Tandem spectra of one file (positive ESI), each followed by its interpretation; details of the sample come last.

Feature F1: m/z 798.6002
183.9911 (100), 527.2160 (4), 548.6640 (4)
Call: Tentative composition C45H85NO8P+. RT 12.0 min.
Peak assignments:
183.9911: C7H5O4P+•

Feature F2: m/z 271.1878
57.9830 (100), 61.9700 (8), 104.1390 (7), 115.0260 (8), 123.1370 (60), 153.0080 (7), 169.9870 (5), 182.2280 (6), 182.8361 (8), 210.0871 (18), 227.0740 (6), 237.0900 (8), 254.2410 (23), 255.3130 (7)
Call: The ion is C13H28NaO4+. This ion alone may not settle the call. Much of the strong signal is not assigned to this ion. RT 11.9 min.

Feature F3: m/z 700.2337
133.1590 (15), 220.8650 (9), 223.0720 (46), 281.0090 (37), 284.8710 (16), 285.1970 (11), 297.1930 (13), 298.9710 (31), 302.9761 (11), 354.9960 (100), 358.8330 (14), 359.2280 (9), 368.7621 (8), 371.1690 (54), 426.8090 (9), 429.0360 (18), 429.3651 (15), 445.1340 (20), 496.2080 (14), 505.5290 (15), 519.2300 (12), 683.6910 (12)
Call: Likely siloxane background ion. This scan alone may not settle the call. RT 11.8 min.

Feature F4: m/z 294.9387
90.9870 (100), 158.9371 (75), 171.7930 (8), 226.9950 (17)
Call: Likely inorganic or metal-containing ion. RT 12.1 min.

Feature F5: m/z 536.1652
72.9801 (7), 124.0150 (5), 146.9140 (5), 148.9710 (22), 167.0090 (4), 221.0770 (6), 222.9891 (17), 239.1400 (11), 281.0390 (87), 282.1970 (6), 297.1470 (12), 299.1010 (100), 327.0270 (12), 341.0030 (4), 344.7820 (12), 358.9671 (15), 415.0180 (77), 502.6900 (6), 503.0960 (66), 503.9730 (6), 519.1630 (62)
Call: Likely siloxane background ion. This scan alone may not settle the call. RT 11.9 min.

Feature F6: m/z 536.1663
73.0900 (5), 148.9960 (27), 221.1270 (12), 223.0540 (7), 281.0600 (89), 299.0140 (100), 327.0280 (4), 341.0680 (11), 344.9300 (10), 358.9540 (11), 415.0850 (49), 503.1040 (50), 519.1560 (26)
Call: Likely siloxane background ion. This scan alone may not settle the call. RT 12.0 min.

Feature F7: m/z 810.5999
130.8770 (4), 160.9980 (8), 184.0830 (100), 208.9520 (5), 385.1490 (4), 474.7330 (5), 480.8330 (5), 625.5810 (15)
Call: Tentative composition C46H85NO8P+. RT 11.9 min.

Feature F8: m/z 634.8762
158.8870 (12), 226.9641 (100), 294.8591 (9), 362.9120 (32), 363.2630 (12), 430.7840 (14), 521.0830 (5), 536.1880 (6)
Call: Likely inorganic or metal-containing ion. RT 12.0 min.

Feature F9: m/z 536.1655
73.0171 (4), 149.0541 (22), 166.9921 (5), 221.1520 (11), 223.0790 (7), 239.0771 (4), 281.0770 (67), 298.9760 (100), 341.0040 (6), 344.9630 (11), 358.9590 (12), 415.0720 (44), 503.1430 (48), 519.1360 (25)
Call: Likely siloxane background ion. This scan alone may not settle the call. RT 12.0 min.

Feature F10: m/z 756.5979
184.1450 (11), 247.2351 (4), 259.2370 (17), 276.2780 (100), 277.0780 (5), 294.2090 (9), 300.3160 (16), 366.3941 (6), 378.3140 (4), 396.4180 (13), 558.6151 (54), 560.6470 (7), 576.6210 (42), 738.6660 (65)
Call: The ion is C43H82NO9+. This scan alone may not settle the call. Much of the strong signal is not assigned to this ion. RT 11.8 min.

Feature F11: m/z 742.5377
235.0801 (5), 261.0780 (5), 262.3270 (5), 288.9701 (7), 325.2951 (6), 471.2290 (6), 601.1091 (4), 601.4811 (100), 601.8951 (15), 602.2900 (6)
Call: A weak lead: PA 38:4, C41H73O8P, [M+NH4]+. RT 11.8 min.
Peak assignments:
601.4811: C38H65O5+

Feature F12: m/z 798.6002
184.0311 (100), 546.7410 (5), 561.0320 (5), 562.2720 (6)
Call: Tentative composition C45H85NO8P+. RT 11.8 min.

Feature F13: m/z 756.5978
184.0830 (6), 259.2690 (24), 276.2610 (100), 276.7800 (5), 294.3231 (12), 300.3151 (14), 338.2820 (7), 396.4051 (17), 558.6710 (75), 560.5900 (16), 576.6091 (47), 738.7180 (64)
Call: The ion is C43H82NO9+. This scan alone may not settle the call. Much of the strong signal is not assigned to this ion. RT 11.9 min.

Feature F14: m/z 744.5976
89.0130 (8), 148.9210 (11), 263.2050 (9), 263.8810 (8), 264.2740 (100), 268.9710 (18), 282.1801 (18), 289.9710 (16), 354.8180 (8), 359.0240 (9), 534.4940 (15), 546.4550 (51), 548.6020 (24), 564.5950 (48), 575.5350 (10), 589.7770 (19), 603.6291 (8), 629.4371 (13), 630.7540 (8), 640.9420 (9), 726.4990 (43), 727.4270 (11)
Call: Tentative composition C42H82NO9+. This scan alone may not settle the call. Much of the strong signal is not assigned to this ion. RT 12.1 min.

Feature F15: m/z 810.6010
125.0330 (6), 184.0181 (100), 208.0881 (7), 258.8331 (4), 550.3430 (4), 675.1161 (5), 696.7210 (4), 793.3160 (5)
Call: Tentative composition C46H85NO8P+. Much of the strong signal is not assigned to this ion. RT 12.0 min.

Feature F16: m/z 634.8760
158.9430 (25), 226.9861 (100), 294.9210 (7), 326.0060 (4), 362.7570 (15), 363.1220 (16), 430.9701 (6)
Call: Likely inorganic or metal-containing ion. RT 12.0 min.

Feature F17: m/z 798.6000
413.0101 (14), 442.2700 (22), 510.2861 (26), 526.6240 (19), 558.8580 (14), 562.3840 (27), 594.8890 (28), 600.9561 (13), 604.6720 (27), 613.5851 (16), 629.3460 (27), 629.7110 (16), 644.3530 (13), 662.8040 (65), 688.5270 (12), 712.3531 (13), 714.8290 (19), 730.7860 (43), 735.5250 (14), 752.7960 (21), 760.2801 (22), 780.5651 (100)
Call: Tentative composition C45H85NO8P+. Much of the strong signal is not assigned to this ion. RT 11.8 min.

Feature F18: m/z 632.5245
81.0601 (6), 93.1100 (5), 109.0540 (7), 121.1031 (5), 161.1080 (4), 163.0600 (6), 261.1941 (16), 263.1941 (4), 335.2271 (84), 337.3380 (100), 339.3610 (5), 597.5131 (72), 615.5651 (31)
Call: Tentative composition C39H70NO5+. RT 11.9 min.

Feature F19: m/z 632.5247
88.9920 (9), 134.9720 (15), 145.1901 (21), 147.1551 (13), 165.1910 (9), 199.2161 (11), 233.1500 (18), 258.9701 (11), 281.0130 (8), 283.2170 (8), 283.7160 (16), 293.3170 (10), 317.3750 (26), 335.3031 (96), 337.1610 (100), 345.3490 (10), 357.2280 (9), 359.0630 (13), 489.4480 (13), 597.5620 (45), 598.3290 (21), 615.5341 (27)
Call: Tentative composition C39H70NO5+. This scan alone may not settle the call. Much of the strong signal is not assigned to this ion. RT 12.0 min.

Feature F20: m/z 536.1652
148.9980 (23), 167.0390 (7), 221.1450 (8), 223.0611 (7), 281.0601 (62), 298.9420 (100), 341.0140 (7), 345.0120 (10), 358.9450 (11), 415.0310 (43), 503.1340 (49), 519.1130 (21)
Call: Likely siloxane background ion. This scan alone may not settle the call. RT 12.1 min.

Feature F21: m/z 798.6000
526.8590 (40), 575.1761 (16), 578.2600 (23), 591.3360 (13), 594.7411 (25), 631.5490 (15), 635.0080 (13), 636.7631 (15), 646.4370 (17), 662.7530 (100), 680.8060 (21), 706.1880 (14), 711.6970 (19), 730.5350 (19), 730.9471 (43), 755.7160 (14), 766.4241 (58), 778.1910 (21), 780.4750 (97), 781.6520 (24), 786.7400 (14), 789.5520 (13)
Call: Tentative composition C45H85NO8P+. This scan alone may not settle the call. Much of the strong signal is not assigned to this ion. RT 11.9 min.

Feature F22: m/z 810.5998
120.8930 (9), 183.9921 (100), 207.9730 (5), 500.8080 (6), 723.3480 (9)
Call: Tentative composition C46H85NO8P+. Class: Glycerophospholipids. RT 11.8 min.
Peak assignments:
183.9921: C7H5O4P+•

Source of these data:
Sample origin: Komagataella phaffii
Mass spectrometer: Orbitrap ID-X
Study design: Lipidomics of the yeast Komagataella phaffii by reverse-phase LC-MS/MS and MSn on an Orbitrap ID-X. The data set serves lipid annotation using MS3 fragmentation; no experimental groups are compared.
Method: reverse phase, positive mode, MSn (MS3) on Orbitrap ID-X
Material: yeast cells
Study: Komagataella phaffii lipids RP IDX
Accession: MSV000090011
